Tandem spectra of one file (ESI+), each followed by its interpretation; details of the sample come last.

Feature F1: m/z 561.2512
large, >20%: m/z 561.2502 [C24H42NaO13+ precursor]
small, <20%: m/z 93.0703 [C7H9+], 94.0799, 95.0498 [C6H7O+], 109.0653 [C7H9O+], 119.0853 [C9H11+], 133.0859 [C6H13O3+], 133.1014 [C10H13+], 137.0966 [C9H13O+], 140.1070, 141.1103, 159.1174 [C12H15+], 167.0706 [C9H11O3+], 231.0062, 261.1089, 367.1862, 479.1994, 525.2729
Interpretation: Ion C24H42NaO13+, likely [M+Na]+ of C24H42O13; structure open. Likely class: Carboxylic acids and derivatives. This ion alone may not settle the call. RT 376 s.

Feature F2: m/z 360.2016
large, >20%: m/z 149.0598 [C9H9O2+]
small, <20%: m/z 93.0699 [C7H9+], 95.0857 [C7H11+], 105.0338 [C7H5O+], 105.0697 [C8H9+], 107.0855 [C8H11+], 109.1010 [C8H13+], 119.0851 [C9H11+], 123.0799 [C8H11O+], 131.0849, 147.1162, 149.0958, 165.0909, 209.1529, 233.1515, 247.1314, 261.1465, 279.1573, 280.1641, 283.1533, 289.1422, 289.1767, 297.1689, 307.1524, 307.1880, 325.1623, 342.1709, 345.9753
Interpretation: Ion formula probably C17H30NO7+. RT 390 s.
Chance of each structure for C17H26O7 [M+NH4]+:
- OCc1ccc2c(c1)OCCOCCOCCOCCOCCO2: 14%
- something else: 86%

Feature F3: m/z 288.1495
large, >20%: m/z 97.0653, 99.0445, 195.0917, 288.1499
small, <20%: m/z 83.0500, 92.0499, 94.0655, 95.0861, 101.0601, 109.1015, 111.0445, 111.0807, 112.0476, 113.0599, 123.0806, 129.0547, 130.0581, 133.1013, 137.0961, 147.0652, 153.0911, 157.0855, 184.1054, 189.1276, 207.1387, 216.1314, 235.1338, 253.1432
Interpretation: Tentatively C.I. Basic Red 9, N=C1C=CC(=C(c2ccc(N)cc2)c2ccc(N)cc2)C=C1 (C19H17N3, [M+H]+). RT 390 s.

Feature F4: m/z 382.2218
large, >20%: m/z 101.0601 [C5H9O2+], 115.0758 [C6H11O2+], 250.1126, 283.1694 [C19H23O2+ loss of CH9NO4], 301.1436 [C18H21O4+ loss of C2H11NO2], 301.1797 [C19H25O3+ loss of CH7NO3], 319.1539 [C18H23O5+ loss of C2H9NO], 319.1905 [C19H27O4+ loss of CH5NO2], 329.1753 [C20H25O4+ loss of 2 H2O + NH3], 347.1483, 347.1857 [C20H27O5+ loss of H2O + NH3], 365.1552, 365.1991
small, <20%: m/z 107.0859 [C8H11+], 109.1015 [C8H13+], 119.0858 [C9H11+], 145.1012 [C11H13+], 159.1169 [C12H15+], 171.1168 [C13H15+], 182.0499, 251.1856 [C12H27O5+], 255.1750 [C18H23O+], 259.1694 [C17H23O2+], 287.1641 [C18H23O3+ loss of C2H9NO3], 305.1744 [C18H25O4+ loss of C2H7NO2], 311.1632, 329.1378, 341.1730
Interpretation: Ion C20H32NO6+, likely [M+NH4]+ of C20H28O6; structure open. A better scan would help confirm this. RT 436 s.

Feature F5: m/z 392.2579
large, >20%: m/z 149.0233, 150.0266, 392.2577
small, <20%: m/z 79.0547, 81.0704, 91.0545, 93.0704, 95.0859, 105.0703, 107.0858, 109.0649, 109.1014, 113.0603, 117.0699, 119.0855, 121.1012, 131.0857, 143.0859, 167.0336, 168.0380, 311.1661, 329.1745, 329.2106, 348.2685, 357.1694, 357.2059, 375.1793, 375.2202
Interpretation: Low-mass fragments fit 143.0859 C11H11+, 117.0699 C9H9+, 113.0603 C6H9O2+, 109.0649 C7H9O+, 107.0858 C8H11+, 105.0703 C8H9+, 95.0859 C7H11+, 93.0704 C7H9+, 91.0545 C7H7+, 81.0704 C6H9+. RT 477 s.

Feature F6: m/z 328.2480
large, >20%: m/z 149.0961 [C10H13O+], 201.1638 [C15H21+], 229.1585 [C16H21O+ loss of C2H13NO3], 247.1690 [C16H23O2+ loss of C2H11NO2], 257.1541, 275.1642, 293.1751, 311.1855
small, <20%: m/z 95.0862 [C7H11+], 107.0857 [C8H11+], 109.1014 [C8H13+], 121.1014 [C9H13+], 123.0807 [C8H11O+], 123.1169 [C9H15+], 133.1015 [C10H13+], 137.0959 [C9H13O+], 139.0754 [C8H11O2+], 147.1167 [C11H15+], 159.1171 [C12H15+], 175.1122 [C12H15O+], 191.1068, 215.1432 [C15H19O+], 219.1017, 233.1169, 265.1794 [C16H25O3+ loss of C2H9NO], 275.2000 [C18H27O2+ loss of 2 H2O + NH3], 293.2115 [C18H29O3+ loss of H2O + NH3], 311.2215 [C18H31O4+ loss of NH3]
Interpretation: Ion formula probably C18H34NO4+. RT 541 s.

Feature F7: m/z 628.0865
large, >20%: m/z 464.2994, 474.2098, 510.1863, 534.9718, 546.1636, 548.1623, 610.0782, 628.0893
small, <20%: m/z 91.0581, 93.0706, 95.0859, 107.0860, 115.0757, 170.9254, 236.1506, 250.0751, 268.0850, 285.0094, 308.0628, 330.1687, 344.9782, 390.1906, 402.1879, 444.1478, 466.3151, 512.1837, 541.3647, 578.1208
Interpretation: Precursor loses H2O to 610.0782. Low-mass fragments fit 115.0757 C6H11O2+, 107.0860 C8H11+, 95.0859 C7H11+. RT 574 s.

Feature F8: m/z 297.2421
large, >20%: m/z 81.0705 [C6H9+], 83.0861 [C6H11+], 93.0704 [C7H9+], 95.0860 [C7H11+], 97.0655 [C6H9O+], 97.1015 [C7H13+], 105.0700 [C8H9+], 107.0859 [C8H11+], 109.1016 [C8H13+], 111.0807 [C7H11O+], 113.0601 [C6H9O2+], 119.0855 [C9H11+], 121.1015 [C9H13+], 123.0808 [C8H11O+], 123.1170 [C9H15+], 125.0962 [C8H13O+], 129.0914 [C7H13O2+], 133.1012 [C10H13+], 135.1170 [C10H15+], 137.0961 [C9H13O+], 147.1173 [C11H15+], 149.1325 [C11H17+], 153.0912 [C9H13O2+], 243.1751, 261.1853, 279.1960, 279.2318 [C18H31O2+ loss of H2O], 297.2419 [C18H33O3+ precursor]
Interpretation: Tentatively the lipid FA 18:2;O (C18H32O3, [M+H]+). RT 577 s.

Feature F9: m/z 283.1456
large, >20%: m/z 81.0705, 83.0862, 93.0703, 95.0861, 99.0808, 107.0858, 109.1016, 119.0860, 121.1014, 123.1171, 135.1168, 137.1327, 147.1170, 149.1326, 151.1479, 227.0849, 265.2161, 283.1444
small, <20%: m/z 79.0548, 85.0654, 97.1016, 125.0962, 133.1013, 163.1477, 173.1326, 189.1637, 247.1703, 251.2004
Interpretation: Candidate ion formulas, none certain: C16H24ClO2+ 0.19. Precursor loses HCl to 247.1703. Low-mass fragments fit 173.1326 C13H17+, 151.1479 C11H19+, 149.1326 C11H17+, 147.1170 C11H15+, 137.1327 C10H17+, 135.1168 C10H15+, 133.1013 C10H13+, 125.0962 C8H13O+, 123.1171 C9H15+, 121.1014 C9H13+, 119.0860 C9H11+, 109.1016 C8H13+, 107.0858 C8H11+, 99.0808 C6H11O+, 97.1016 C7H13+, 95.0861 C7H11+, 93.0703 C7H9+, 85.0654 C5H9O+, 81.0705 C6H9+, 79.0548 C6H7+. RT 586 s.

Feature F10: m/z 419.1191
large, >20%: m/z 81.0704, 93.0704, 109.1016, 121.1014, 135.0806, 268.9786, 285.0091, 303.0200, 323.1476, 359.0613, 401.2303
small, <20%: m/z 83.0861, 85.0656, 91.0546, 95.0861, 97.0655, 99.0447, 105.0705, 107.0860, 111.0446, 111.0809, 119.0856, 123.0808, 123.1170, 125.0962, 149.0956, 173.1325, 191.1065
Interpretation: Candidate ion formulas, none certain: C17H23O12+ 0.28. Low-mass fragments fit 173.1325 C13H17+, 135.0806 C9H11O+, 125.0962 C8H13O+, 123.1170 C9H15+, 123.0808 C8H11O+, 121.1014 C9H13+, 119.0856 C9H11+, 111.0809 C7H11O+, 111.0446 C6H7O2+, 109.1016 C8H13+, 107.0860 C8H11+, 99.0447 C5H7O2+, 95.0861 C7H11+, 93.0704 C7H9+, 91.0546 C7H7+, 83.0861 C6H11+, 81.0704 C6H9+. RT 599 s.

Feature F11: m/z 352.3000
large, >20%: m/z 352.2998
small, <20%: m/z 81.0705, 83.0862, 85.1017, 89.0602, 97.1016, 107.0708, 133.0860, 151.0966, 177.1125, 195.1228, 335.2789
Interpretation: Low-mass fragments fit 151.0966 C6H15O4+, 133.0860 C6H13O3+, 107.0708 C4H11O3+, 89.0602 C4H9O2+, 85.1017 C6H13+. Commonly read as 133.0860 (polyethylene glycol unit), 89.0602 (polyethylene glycol unit), though other structures fit. RT 609 s.

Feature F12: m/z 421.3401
large, >20%: m/z 109.1019 [C8H13+], 123.1172 [C9H15+], 126.0529 [C4H9NNaO2+], 296.2952 [C19H38NO+], 318.2762 [C19H37NNaO+], 363.3349 [C21H44N2NaO+ loss of C2H2O2], 421.3426 [C23H46N2NaO3+ precursor]
small, <20%: m/z 80.9486, 81.0705 [C6H9+], 83.0500 [C5H7O+], 90.9773, 91.0547 [C7H7+], 93.0704 [C7H9+], 95.0497 [C6H7O+], 95.0861 [C7H11+], 105.0704 [C8H9+], 107.0859 [C8H11+], 111.0445 [C6H7O2+], 113.0967 [C7H13O+], 121.1018 [C9H13+], 123.0808 [C8H11O+], 137.0964 [C9H13O+], 147.1163 [C11H15+], 158.9654, 165.0918 [C10H13O2+], 193.0837 [C9H14NaO3+], 216.9228, 325.1038
Interpretation: Ion formula probably C23H46N2NaO3+. Likely class: Carboxylic acids and derivatives. RT 611 s.
Chance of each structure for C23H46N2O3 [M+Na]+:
- pendecamaine, CCCCCCCCCCCCCCCC(=O)NCCC[N+](C)(C)CC(=O)[O-]: 49%
- something else: 51%

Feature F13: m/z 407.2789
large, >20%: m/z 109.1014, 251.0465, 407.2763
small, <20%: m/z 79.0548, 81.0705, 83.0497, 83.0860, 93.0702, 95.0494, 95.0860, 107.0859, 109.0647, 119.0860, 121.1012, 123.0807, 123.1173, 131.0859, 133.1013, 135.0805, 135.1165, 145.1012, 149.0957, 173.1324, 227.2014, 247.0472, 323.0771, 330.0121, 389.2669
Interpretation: Low-mass fragments fit 173.1324 C13H17+, 145.1012 C11H13+, 135.0805 C9H11O+, 133.1013 C10H13+, 131.0859 C10H11+, 123.1173 C9H15+, 123.0807 C8H11O+, 121.1012 C9H13+, 119.0860 C9H11+, 109.1014 C8H13+, 109.0647 C7H9O+, 107.0859 C8H11+, 95.0860 C7H11+, 95.0494 C6H7O+, 93.0702 C7H9+, 83.0860 C6H11+, 83.0497 C5H7O+, 79.0548 C6H7+. RT 614 s.

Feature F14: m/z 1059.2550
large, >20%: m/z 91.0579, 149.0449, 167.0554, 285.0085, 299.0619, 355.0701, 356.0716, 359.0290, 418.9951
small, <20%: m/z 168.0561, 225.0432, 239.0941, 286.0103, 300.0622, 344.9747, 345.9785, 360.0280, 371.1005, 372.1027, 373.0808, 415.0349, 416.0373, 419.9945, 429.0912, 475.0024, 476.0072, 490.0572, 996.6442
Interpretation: Reads as siloxane background ion. RT 658 s.

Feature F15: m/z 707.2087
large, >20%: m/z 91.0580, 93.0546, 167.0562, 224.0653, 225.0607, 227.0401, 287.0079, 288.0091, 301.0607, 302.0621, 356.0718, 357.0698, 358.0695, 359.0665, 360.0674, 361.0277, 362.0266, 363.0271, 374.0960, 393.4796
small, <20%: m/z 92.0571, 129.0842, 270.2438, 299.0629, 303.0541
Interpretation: Candidate ion formulas, none certain: C36H39N2O9S2+ 0.18. Low-mass fragments fit 167.0562 C6H7N4O2+, 93.0546 C3H9O3+. RT 714 s.

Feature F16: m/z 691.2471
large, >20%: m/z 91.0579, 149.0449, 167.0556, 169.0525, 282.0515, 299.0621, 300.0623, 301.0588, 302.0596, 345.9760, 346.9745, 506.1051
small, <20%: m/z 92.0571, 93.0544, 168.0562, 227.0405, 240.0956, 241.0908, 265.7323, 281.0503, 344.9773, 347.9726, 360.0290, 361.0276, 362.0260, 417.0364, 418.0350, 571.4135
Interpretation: Low-mass fragments fit 149.0449 C5H9O5+, 93.0544 C3H9O3+. RT 725 s.

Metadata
Source given for the study: environmental samples
Mass spectrometer: Q Exactive
Material: seawater dissolved organic matter
Depth (m): 10
Setting: reef
Method: C18 reverse phase, Q Exactive
Extract: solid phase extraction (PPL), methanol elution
Data set: DOM samples from Aruba 2019
Accession: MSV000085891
